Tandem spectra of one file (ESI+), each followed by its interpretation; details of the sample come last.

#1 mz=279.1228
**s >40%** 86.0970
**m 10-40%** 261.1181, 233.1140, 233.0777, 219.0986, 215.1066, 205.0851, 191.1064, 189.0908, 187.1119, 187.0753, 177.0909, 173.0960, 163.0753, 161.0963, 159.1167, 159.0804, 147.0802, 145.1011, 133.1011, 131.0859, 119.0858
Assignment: Neutral losses: CH2O2 + H2O to 215.1066, C5H8O4 to 147.0802. Low-mass fragments fit 161.0963 C11H13O+, 131.0859 C10H11+, 119.0858 C9H11+, 86.0970 C5H12N+. Formula: undetermined. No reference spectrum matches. Observed at 179 s.

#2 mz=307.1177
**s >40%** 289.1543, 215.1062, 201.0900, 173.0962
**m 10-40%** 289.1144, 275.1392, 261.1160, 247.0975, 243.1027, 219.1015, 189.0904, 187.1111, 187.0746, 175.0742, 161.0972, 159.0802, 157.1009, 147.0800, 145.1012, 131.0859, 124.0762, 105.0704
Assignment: Neutral losses: C2H4O2 to 247.0975, CH2O2 + H2O to 243.1027, C6H8O6 to 131.0859. Low-mass fragments fit 173.0962 C12H13O+, 145.1012 C11H13+, 131.0859 C10H11+, 124.0762 C7H10NO+, 105.0704 C8H9+. Formula: undetermined. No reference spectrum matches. Observed at 178 s.

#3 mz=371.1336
**s >40%** 89.0602 [C4H9O2+], 74.0970
**m 10-40%** 247.0965 [C14H15O4+], 227.1069 [C15H15O2+], 217.0859 [C13H13O3+], 215.1070 [C14H15O2+], 205.0860 [C12H13O3+], 201.0909 [C13H13O2+], 189.0900, 187.0754 [C12H11O2+], 185.0952, 177.0913 [C11H13O2+], 175.0751 [C11H11O2+], 173.0963 [C12H13O+], 171.1163, 171.0801 [C12H11O+], 163.0752 [C10H11O2+], 137.0595 [C8H9O2+], 133.0859 [C6H13O3+], 109.0650 [C7H9O+], 95.0496 [C6H7O+], 85.0289 [C4H5O2+]
Assignment: C17H23O9+; most likely C17H22O9 as [M+H]+. No structure assigned. (p = 0.78). Observed at 185 s.

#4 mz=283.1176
**s >40%** 268.9785, 219.1005, 205.0856 [C12H13O3+ (loss of C2H6O3)], 201.0905, 191.1061, 191.0699 [C11H11O3+ (loss of C3H8O3)], 177.0908 [C11H13O2+], 175.1115 [C12H15O+], 173.0960 [C12H13O+], 163.1117 [C11H15O+], 163.0756 [C10H11O2+], 159.0804 [C11H11O+], 151.0750 [C9H11O2+], 149.0961 [C10H13O+], 149.0594 [C9H9O2+], 135.0804 [C9H11O+], 131.0857 [C10H11+], 121.0647 [C8H9O+], 119.0857 [C9H11+], 107.0857 [C8H11+], 99.0444 [C5H7O2+], 93.0702 [C7H9+]
Assignment: C14H19O6+; most likely C14H18O6 as [M+H]+. No structure assigned. (p = 0.94). Observed at 174 s.

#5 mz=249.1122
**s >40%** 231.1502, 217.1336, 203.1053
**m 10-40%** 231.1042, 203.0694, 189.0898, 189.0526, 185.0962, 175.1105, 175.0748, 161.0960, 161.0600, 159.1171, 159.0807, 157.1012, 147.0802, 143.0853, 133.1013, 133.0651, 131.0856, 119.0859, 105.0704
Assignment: Neutral losses: CH2O2 + H2O to 185.0962. Low-mass fragments fit 159.1171 C12H15+, 159.0807 C11H11O+, 133.1013 C10H13+, 131.0856 C10H11+, 119.0859 C9H11+, 105.0704 C8H9+. Formula: undetermined. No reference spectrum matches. Observed at 172 s.

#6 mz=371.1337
**s >40%** 89.0601 [C4H9O2+], 74.0971
**m 10-40%** 289.1064, 261.1110, 261.0763 [C14H13O5+], 245.1174 [C15H17O3+], 243.1019 [C15H15O3+], 229.0856, 217.0860 [C13H13O3+], 201.0914 [C13H13O2+], 193.0851, 191.0691, 187.0757 [C12H11O2+], 177.0909 [C11H13O2+], 175.0756 [C11H11O2+], 173.0965 [C12H13O+], 163.0754 [C10H11O2+], 133.0860 [C6H13O3+], 111.0445 [C6H7O2+], 109.0651 [C7H9O+], 99.0446 [C5H7O2+], 75.1004
Assignment: C17H23O9+; most likely C17H22O9 as [M+H]+. No structure assigned. (p = 0.79). Observed at 162 s.

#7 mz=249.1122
**s >40%** 231.1500, 203.1054, 203.0696, 189.0905, 175.1116 [C12H15O+ (loss of C2H2O3)], 175.0753 [C11H11O2+ (loss of C3H6O2)], 161.0959 [C11H13O+ (loss of C3H4O3)], 157.1013 [C12H13+ (loss of C2H4O4)], 147.0807 [C10H11O+], 105.0703 [C8H9+]
**m 10-40%** 231.1034, 231.0330, 218.1299, 189.0534, 161.0596 [C10H9O2+ (loss of C4H8O2)], 159.1168 [C12H15+ (loss of C2H2O4)], 159.0807 [C11H11O+ (loss of C3H6O3)], 145.1012 [C11H13+], 143.0855 [C11H11+], 133.1014 [C10H13+], 131.0855 [C10H11+], 119.0856 [C9H11+]
Assignment: Composition C14H17O4+; not identified further. (p = 0.99). Observed at 183 s.

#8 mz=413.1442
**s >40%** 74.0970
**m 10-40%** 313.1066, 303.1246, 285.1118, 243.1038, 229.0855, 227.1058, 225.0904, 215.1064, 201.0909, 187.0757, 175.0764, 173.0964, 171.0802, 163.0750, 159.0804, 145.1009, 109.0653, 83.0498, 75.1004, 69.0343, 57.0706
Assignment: C19H25O10+; most likely C19H24O10 as [M+H]+. No structure assigned. Observed at 189 s.

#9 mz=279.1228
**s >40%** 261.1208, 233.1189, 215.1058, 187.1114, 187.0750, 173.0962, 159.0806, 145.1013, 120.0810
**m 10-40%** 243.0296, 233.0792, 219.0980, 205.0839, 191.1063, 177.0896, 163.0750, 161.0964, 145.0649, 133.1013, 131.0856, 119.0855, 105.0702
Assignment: Neutral losses: CH2O2 to 233.1189. Low-mass fragments fit 173.0962 C12H13O+, 159.0806 C11H11O+, 145.1013 C11H13+, 145.0649 C10H9O+, 133.1013 C10H13+, 131.0856 C10H11+, 120.0810 C8H10N+, 119.0855 C9H11+, 105.0702 C8H9+. Formula: undetermined. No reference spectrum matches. Observed at 173 s.

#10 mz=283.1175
**s >40%** 268.9787, 265.1122, 219.0995, 201.0905, 191.1063 [C12H15O2+ (loss of C2H4O4)], 191.0689, 177.0913 [C11H13O2+], 173.0960 [C12H13O+], 163.1116 [C11H15O+], 163.0759 [C10H11O2+], 159.0806 [C11H11O+], 149.0965 [C10H13O+], 149.0595 [C9H9O2+], 147.0802 [C10H11O+], 145.1008 [C11H13+], 135.0800 [C9H11O+], 133.0645 [C9H9O+], 121.0647 [C8H9O+], 119.0855 [C9H11+], 109.0648 [C7H9O+], 107.0858 [C8H11+], 105.0698 [C8H9+]
Assignment: C14H19O6+; most likely C14H18O6 as [M+H]+. No structure assigned. (p = 0.94). Observed at 162 s.

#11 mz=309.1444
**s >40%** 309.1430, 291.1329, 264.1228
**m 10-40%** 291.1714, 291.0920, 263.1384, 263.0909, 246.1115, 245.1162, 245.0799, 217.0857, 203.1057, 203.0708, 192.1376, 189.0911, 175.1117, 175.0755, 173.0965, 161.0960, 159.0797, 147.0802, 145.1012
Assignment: Neutral losses: CH3NO to 264.1228. Low-mass fragments fit 145.1012 C11H13+. Formula: undetermined. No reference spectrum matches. Observed at 169 s.

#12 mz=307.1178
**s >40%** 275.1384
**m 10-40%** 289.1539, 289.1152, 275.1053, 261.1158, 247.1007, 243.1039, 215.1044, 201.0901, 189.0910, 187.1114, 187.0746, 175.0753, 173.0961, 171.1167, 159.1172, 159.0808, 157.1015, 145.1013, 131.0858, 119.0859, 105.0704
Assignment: Neutral losses: C5H8O4 to 175.0753, C6H8O6 to 131.0858. Low-mass fragments fit 173.0961 C12H13O+, 159.1172 C12H15+, 157.1015 C12H13+, 145.1013 C11H13+, 131.0858 C10H11+, 119.0859 C9H11+, 105.0704 C8H9+. Formula: undetermined. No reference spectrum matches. Observed at 171 s.

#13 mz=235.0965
**s >40%** 235.0977 [C13H15O4+ (precursor)], 189.1265, 189.0899, 175.1120, 175.0751 [C11H11O2+ (loss of C2H4O2)], 161.0960 [C11H13O+ (loss of C2H2O3)], 147.0804 [C10H11O+ (loss of C3H4O3)], 145.1011 [C11H13+ (loss of C2H2O4)], 133.1016 [C10H13+], 119.0857 [C9H11+], 105.0702 [C8H9+]
**m 10-40%** 217.9040, 217.0862 [C13H13O3+ (loss of H2O)], 207.1013 [C12H15O3+ (loss of CO)], 189.0539, 179.1060, 165.0911 [C10H13O2+ (loss of C3H2O2)], 161.0593 [C10H9O2+ (loss of C3H6O2)], 147.1164 [C11H15+ (loss of C2O4)], 143.0862 [C11H11+ (loss of C2H4O4)], 133.0652 [C9H9O+], 131.0857 [C10H11+]
Assignment: Composition C13H15O4+; not identified further. (p = 0.99). Observed at 177 s.

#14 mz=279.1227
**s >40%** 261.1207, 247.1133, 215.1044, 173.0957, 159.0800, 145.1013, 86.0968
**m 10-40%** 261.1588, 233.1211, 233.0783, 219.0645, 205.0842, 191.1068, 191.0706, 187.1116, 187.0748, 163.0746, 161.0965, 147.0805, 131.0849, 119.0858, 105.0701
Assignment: Neutral losses: C5H8O4 to 147.0805. Low-mass fragments fit 147.0805 C10H11O+, 145.1013 C11H13+, 119.0858 C9H11+, 105.0701 C8H9+, 86.0968 C5H12N+. Formula: undetermined. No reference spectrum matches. Observed at 163 s.

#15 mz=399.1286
**s >40%** 74.0971
**m 10-40%** 335.1147, 317.1021 [C17H17O6+ (loss of CH6O4)], 271.0967 [C16H15O4+], 243.1007, 229.0861 [C14H13O3+], 215.1065 [C14H15O2+], 205.0850, 203.1063, 199.1121 [C14H15O+], 173.0954, 163.0757 [C10H11O2+], 159.0808 [C11H11O+], 149.0597 [C9H9O2+], 147.0806 [C10H11O+], 135.0807 [C9H11O+], 111.0443 [C6H7O2+], 109.0654 [C7H9O+], 105.0702 [C8H9+], 103.0396 [C4H7O3+], 95.0496 [C6H7O+], 83.0495 [C5H7O+]
Assignment: C18H23O10+; most likely C18H22O10 as [M+H]+. No structure assigned. A better scan would help confirm this. (p = 0.70). Observed at 182 s.

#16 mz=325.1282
**s >40%** 74.0970
**m 10-40%** 307.1259, 289.1109, 279.1292, 275.1032, 261.1133 [C15H17O4+ (loss of CH2O2 + H2O)], 247.1057, 243.1009, 233.1169, 219.0993, 215.1061, 201.0907 [C13H13O2+], 191.1060, 189.0909 [C12H13O2+], 187.1114 [C13H15O+], 177.0906 [C11H13O2+], 175.0748, 173.0965 [C12H13O+], 161.0961 [C11H13O+], 159.0806 [C11H11O+], 149.0958 [C10H13O+], 145.1009 [C11H13+]
Assignment: C16H21O7+; most likely C16H20O7 as [M+H]+. No structure assigned. A better scan would help confirm this. (p = 0.79). Observed at 174 s.

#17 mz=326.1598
**s >40%** 280.1557 [C15H22NO4+ (loss of CH2O2)], 250.1301 [C10H20NO6+ (loss of C6H4)], 208.1191 [C8H18NO5+], 74.0969 [C4H12N+]
**m 10-40%** 308.1452, 308.1124, 262.1089 [C14H16NO4+ (loss of C2H8O2)], 234.1126 [C13H16NO3+ (loss of C3H8O3)], 95.0860 [C7H11+], 94.0656 [C6H8N+], 88.0398 [C3H6NO2+]
**w <10%** 290.1032, 266.1384, 262.1446 [C15H20NO3+ (loss of CH2O2 + H2O)], 248.0914, 234.1490 [C14H20NO2+ (loss of C2H4O4)], 219.1158, 212.0912, 191.1064 [C12H15O2+], 166.0858, 140.0703 [C7H10NO2+], 119.0856 [C9H11+]
Assignment: C16H24NO6+; most likely C16H23NO6 as [M+H]+. No structure assigned. A better scan would help confirm this. (p = 0.87). Observed at 159 s.

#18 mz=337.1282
**s >40%** 319.2029, 319.1245, 291.1262, 273.1129 [C16H17O4+ (loss of CH2O2 + H2O)], 245.1150, 231.1003, 227.1065 [C15H15O2+], 217.0854, 213.0903, 203.1062, 201.0909 [C13H13O2+], 199.1123 [C14H15O+], 189.0910 [C12H13O2+], 187.1109, 185.0965 [C13H13O+], 175.0751 [C11H11O2+], 173.0966 [C12H13O+], 161.0961 [C11H13O+], 159.0807 [C11H11O+], 157.1014 [C12H13+], 147.0809 [C10H11O+], 134.0964
Assignment: C17H21O7+; most likely C17H20O7 as [M+H]+. No structure assigned. (p = 0.79). Observed at 186 s.

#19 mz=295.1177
**s >40%** 277.1129, 231.1007, 203.1061, 189.0909 [C12H13O2+], 176.0567, 161.0960 [C11H13O+], 120.0447
**m 10-40%** 249.1144, 217.0840, 207.0998, 203.0697, 175.1121 [C12H15O+], 175.0759 [C11H11O2+], 173.0963 [C12H13O+], 147.0800 [C10H11O+], 145.1012 [C11H13+], 135.0809 [C9H11O+], 133.1016 [C10H13+], 131.0859 [C10H11+], 119.0857 [C9H11+], 109.0653 [C7H9O+], 105.0703 [C8H9+]
Assignment: C15H19O6+; most likely C15H18O6 as [M+H]+. No structure assigned. (p = 0.95). Observed at 174 s.

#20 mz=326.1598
**s >40%** 280.1544 [C15H22NO4+ (loss of CH2O2)], 262.1444 [C15H20NO3+ (loss of CH2O2 + H2O)], 212.0914, 202.1226 [C13H16NO+], 166.0865 [C9H12NO2+], 106.0656 [C7H8N+], 74.0971 [C4H12N+]
**m 10-40%** 326.1595 [C16H24NO6+ (precursor)], 308.1496 [C16H22NO5+ (loss of H2O)], 308.1131, 230.1173, 220.1330 [C13H18NO2+], 206.1169, 203.1073 [C13H15O2+], 181.1108 [C10H15NO2+•], 175.1120 [C12H15O+], 174.1274 [C12H16N+], 161.0965 [C11H13O+], 140.0704 [C7H10NO2+], 108.0809 [C7H10N+], 95.0859 [C7H11+], 80.0501 [C5H6N+]
Assignment: C16H24NO6+; most likely C16H23NO6 as [M+H]+. No structure assigned. Class: Carboxylic acids and derivatives. (p = 0.90). Observed at 194 s.

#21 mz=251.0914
**s >40%** 233.1653, 233.1255, 233.0818 [C13H13O4+ (loss of H2O)], 205.0832, 191.1041, 191.0697, 187.1114, 187.0747, 177.0903, 163.1112, 163.0753 [C10H11O2+ (loss of C3H4O3)], 161.0954, 159.0805 [C11H11O+ (loss of C2H4O4)], 149.0963 [C10H13O+], 145.0649 [C10H9O+], 135.0804 [C9H11O+], 133.1011 [C10H13+], 131.0855 [C10H11+], 121.0651 [C8H9O+], 119.0858 [C9H11+], 107.0859 [C8H11+], 105.0700 [C8H9+]
Assignment: Composition C13H15O5+; not identified further. (p = 1.00). Observed at 167 s.

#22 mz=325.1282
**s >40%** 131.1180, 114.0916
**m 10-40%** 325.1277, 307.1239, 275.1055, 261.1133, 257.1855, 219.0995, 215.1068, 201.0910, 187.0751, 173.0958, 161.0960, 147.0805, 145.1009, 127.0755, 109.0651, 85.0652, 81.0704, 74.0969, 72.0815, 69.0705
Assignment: C16H21O7+; most likely C16H20O7 as [M+H]+. No structure assigned. Observed at 180 s.

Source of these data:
Source given for the study: environmental samples
MS platform: Q Exactive HF
Preparation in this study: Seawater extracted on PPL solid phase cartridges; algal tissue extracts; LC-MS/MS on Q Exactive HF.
Setting: kelp forest site 2
Water position: Benthos
Extract: PPL solid phase extraction
Material: seawater dissolved organic matter
Project: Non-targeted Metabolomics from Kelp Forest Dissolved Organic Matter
